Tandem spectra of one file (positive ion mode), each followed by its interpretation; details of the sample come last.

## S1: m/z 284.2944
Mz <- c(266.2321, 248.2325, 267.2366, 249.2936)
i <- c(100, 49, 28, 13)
Best ion formula, uncertain: C18H38NO+. Retention 4807 s.

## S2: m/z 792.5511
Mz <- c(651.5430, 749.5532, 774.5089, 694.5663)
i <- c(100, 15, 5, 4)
The ion is C45H79NO8P+. Retention 4809 s.

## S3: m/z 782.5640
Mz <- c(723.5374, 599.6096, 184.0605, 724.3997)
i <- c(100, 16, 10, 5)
The ion is C42H82NNaO8P+. This scan alone may not settle the call. Retention 4817 s.

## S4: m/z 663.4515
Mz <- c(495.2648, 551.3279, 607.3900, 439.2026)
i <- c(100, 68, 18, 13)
[M+H]+ of C42H63O4P, probably Tris(2,4-di-tert-butylphenyl)phosphate, CC(C)(C)c1ccc(OP(=O)(Oc2ccc(C(C)(C)C)cc2C(C)(C)C)Oc2ccc(C(C)(C)C)cc2C(C)(C)C)c(C(C)(C)C)c1. Class: Organic phosphoric acids and derivatives. Retention 4821 s.
Assigned peaks: 607.3900: C38H56O4P+ loss of C4H8; 551.3279: C34H48O4P+ loss of C8H16; 495.2648: C30H40O4P+ loss of C12H24; 439.2026: C26H32O4P+
Chance of each structure for C42H63O4P [M+H]+: Tris(2,4-di-tert-butylphenyl)phosphate, CC(C)(C)c1ccc(OP(=O)(Oc2ccc(C(C)(C)C)cc2C(C)(C)C)Oc2ccc(C(C)(C)C)cc2C(C)(C)C)c(C(C)(C)C)c1 0.80; tris(3,5-ditert-butylphenyl) phosphate, CC(C)(C)c1cc(OP(=O)(Oc2cc(C(C)(C)C)cc(C(C)(C)C)c2)Oc2cc(C(C)(C)C)cc(C(C)(C)C)c2)cc(C(C)(C)C)c1 0.04; something else 0.16

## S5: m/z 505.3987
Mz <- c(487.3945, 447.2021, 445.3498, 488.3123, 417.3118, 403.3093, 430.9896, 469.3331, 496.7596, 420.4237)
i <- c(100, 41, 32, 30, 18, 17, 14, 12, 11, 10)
Best ion formula, uncertain: C30H53N2O4+. Retention 4825 s.

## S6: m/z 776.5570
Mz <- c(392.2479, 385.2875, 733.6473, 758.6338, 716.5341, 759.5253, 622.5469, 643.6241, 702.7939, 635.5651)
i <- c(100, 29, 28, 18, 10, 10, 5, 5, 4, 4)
Best ion formula, uncertain: C45H79NO7P+. This scan alone may not settle the call. Retention 4826 s.
Assigned peaks: 716.5341: C43H75NO5P+ loss of C2H4O2

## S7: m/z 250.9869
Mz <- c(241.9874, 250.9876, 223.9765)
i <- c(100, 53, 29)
Reads as inorganic or metal-containing ion. Retention 4826 s.

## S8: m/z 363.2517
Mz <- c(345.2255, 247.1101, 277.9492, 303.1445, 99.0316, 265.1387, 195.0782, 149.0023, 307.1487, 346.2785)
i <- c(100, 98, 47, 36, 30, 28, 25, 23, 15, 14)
Best ion formula, uncertain: C22H35O4+. Some main peaks are unassigned, so the spectrum may be mixed. Retention 4829 s.

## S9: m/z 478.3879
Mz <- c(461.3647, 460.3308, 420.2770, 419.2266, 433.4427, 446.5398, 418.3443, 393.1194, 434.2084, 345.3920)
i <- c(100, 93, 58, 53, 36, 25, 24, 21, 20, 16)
Best ion formula, uncertain: C29H52NO4+. This scan alone may not settle the call. Retention 4831 s.

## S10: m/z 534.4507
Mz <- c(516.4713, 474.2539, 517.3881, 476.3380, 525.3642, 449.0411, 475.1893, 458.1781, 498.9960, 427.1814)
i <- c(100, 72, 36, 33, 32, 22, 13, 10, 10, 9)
Best ion formula, uncertain: C33H60NO4+. This scan alone may not settle the call. Some main peaks are unassigned, so the spectrum may be mixed. Retention 4834 s.

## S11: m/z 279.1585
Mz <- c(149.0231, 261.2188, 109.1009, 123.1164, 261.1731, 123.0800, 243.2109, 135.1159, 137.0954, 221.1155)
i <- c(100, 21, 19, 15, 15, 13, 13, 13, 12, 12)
C16H23O4+; most likely C16H22O4 as [M+H]+. No structure assigned. Class: Benzene and substituted derivatives. Retention 4834 s.
Assigned peaks: 149.0231: C8H5O3+ loss of C8H18O; 137.0954: C9H13O+ loss of C7H10O3; 135.1159: C10H15+ loss of C6H8O4; 123.1164: C9H15+ loss of C7H8O4; 123.0800: C8H11O+ loss of C8H12O3; 109.1009: C8H13+ loss of C8H10O4

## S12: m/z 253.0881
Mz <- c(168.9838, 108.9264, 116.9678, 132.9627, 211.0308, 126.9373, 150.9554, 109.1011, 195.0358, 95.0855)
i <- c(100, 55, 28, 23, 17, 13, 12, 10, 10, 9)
Low-mass fragments fit 109.1011 C8H13+, 95.0855 C7H11+. Retention 4836 s.

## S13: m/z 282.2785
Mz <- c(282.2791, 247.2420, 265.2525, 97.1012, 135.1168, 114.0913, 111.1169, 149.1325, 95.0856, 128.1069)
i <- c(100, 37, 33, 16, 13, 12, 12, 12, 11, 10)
Tentatively the lipid FA 18:1 amide (C18H35NO, [M+H]+). Retention 4839 s.
Assigned peaks: 282.2791: C18H36NO+ (precursor); 265.2525: C18H33O+ loss of NH3; 247.2420: C18H31+ loss of H2O + NH3; 149.1325: C11H17+ loss of C7H19NO; 135.1168: C10H15+ loss of C8H21NO; 128.1069: C7H14NO+ loss of C11H22; 114.0913: C6H12NO+ loss of C12H24; 111.1169: C8H15+ loss of C10H21NO; 97.1012: C7H13+ loss of C11H23NO; 95.0856: C7H11+ loss of C11H25NO

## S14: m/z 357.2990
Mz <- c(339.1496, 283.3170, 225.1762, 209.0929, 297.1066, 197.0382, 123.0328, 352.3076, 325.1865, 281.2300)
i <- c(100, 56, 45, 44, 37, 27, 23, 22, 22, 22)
Best ion formula, uncertain: C21H41O4+. This scan alone may not settle the call. Retention 4844 s.

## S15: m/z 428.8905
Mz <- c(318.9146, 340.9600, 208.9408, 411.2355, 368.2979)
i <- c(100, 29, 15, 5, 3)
[M+H]+ of C9H15Cl6O4P, probably Tris(1,3-dichloro-2-propyl) phosphate, O=P(OC(CCl)CCl)(OC(CCl)CCl)OC(CCl)CCl. Class: Organic phosphoric acids and derivatives. This scan alone may not settle the call. Retention 4846 s.
Chance of each structure for C9H15Cl6O4P [M+H]+: Tris(1,3-dichloro-2-propyl) phosphate, O=P(OC(CCl)CCl)(OC(CCl)CCl)OC(CCl)CCl 0.75; something else 0.25

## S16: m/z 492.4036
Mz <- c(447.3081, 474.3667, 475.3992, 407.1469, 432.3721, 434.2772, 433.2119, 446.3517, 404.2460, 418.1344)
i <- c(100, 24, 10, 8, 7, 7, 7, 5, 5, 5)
Best ion formula, uncertain: C30H54NO4+. This scan alone may not settle the call. Retention 4848 s.

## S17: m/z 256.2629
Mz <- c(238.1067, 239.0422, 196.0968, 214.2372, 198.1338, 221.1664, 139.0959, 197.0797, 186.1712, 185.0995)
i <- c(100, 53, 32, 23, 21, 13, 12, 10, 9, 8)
Best ion formula, uncertain: C16H34NO+. This scan alone may not settle the call. Retention 4849 s.

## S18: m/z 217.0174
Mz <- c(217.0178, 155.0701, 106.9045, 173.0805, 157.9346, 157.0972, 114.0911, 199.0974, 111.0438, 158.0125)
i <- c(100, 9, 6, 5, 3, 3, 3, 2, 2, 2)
Low-mass fragments fit 111.0438 C6H7O2+. Retention 4851 s.

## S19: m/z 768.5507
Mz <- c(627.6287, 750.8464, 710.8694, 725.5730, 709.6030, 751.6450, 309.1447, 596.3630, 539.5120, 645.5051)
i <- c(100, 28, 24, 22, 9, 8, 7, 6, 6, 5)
Best ion formula, uncertain: C43H79NO8P+. Some main peaks are unassigned, so the spectrum may be mixed. Retention 4853 s.

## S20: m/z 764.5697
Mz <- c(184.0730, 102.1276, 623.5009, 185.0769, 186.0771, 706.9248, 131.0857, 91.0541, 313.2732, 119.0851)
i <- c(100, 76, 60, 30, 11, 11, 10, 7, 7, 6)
Low-mass fragments fit 131.0857 C10H11+, 119.0851 C9H11+, 102.1276 C6H16N+, 91.0541 C7H7+. Retention 4859 s.

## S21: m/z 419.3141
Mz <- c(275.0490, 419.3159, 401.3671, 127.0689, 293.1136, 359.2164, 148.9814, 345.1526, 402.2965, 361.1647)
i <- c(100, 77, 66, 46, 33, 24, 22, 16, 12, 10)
Best ion formula, uncertain: C26H43O4+. This scan alone may not settle the call. Some main peaks are unassigned, so the spectrum may be mixed. Retention 4861 s.

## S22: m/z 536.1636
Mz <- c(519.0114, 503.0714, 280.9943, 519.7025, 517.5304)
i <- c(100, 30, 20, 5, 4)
Reads as siloxane background ion. This scan alone may not settle the call. Retention 4862 s.

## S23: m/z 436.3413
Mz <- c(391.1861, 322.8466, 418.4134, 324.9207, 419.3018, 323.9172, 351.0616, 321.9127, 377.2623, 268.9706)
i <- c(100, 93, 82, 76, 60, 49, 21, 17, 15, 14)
Best ion formula, uncertain: C26H46NO4+. Some main peaks are unassigned, so the spectrum may be mixed. Retention 4866 s.

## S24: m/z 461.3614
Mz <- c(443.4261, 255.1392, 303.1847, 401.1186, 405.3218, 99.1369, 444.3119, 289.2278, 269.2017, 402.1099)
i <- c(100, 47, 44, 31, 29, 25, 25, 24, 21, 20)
Best ion formula, uncertain: C29H49O4+. This scan alone may not settle the call. Some main peaks are unassigned, so the spectrum may be mixed. Retention 4867 s.

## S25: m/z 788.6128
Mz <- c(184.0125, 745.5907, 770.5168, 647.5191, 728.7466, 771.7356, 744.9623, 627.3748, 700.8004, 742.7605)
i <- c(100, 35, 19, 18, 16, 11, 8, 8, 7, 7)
Best ion formula, uncertain: C44H87NO8P+. Class: Glycerophospholipids. Retention 4871 s.

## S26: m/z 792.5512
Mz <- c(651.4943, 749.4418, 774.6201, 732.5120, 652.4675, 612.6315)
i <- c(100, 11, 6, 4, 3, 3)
Tentatively the lipid PA 42:7 (C45H75O8P, [M+NH4]+). Retention 4877 s.
Assigned peaks: 651.4943: C35H72O8P+ loss of C10H7N

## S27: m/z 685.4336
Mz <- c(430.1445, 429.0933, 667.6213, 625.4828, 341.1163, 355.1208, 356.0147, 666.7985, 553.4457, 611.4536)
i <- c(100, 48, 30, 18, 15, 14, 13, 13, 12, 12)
The ion is C42H63NaO4P+. This ion alone may not settle the call. Retention 4887 s.

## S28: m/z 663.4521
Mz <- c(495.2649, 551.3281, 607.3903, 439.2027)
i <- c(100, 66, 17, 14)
[M+H]+ of C42H63O4P, probably Tris(2,4-di-tert-butylphenyl)phosphate, CC(C)(C)c1ccc(OP(=O)(Oc2ccc(C(C)(C)C)cc2C(C)(C)C)Oc2ccc(C(C)(C)C)cc2C(C)(C)C)c(C(C)(C)C)c1. Class: Organic phosphoric acids and derivatives. Retention 4888 s.
Assigned peaks: 607.3903: C38H56O4P+ loss of C4H8; 551.3281: C34H48O4P+ loss of C8H16; 495.2649: C30H40O4P+ loss of C12H24; 439.2027: C26H32O4P+
Chance of each structure for C42H63O4P [M+H]+: Tris(2,4-di-tert-butylphenyl)phosphate, CC(C)(C)c1ccc(OP(=O)(Oc2ccc(C(C)(C)C)cc2C(C)(C)C)Oc2ccc(C(C)(C)C)cc2C(C)(C)C)c(C(C)(C)C)c1 0.80; tris(3,5-ditert-butylphenyl) phosphate, CC(C)(C)c1cc(OP(=O)(Oc2cc(C(C)(C)C)cc(C(C)(C)C)c2)Oc2cc(C(C)(C)C)cc(C(C)(C)C)c2)cc(C(C)(C)C)c1 0.04; something else 0.16

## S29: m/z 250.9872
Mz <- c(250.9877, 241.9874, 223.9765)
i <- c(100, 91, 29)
Reads as inorganic or metal-containing ion. Retention 4892 s.

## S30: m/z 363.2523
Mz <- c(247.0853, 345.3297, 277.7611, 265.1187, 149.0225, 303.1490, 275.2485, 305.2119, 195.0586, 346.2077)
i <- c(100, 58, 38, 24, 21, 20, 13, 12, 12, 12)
The ion is C22H35O4+. This scan alone may not settle the call. Some main peaks are unassigned, so the spectrum may be mixed. Retention 4894 s.

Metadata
Organism: Mus musculus
Acquired on: LTQ Orbitrap Velos
Time: 1 days
Method: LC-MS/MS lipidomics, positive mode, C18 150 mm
Extract: MPLEx chloroform/methanol, lipid phase
Treatment: wild-type West Nile virus
Material: brain cortex
Strain: C57BL/6J
Project: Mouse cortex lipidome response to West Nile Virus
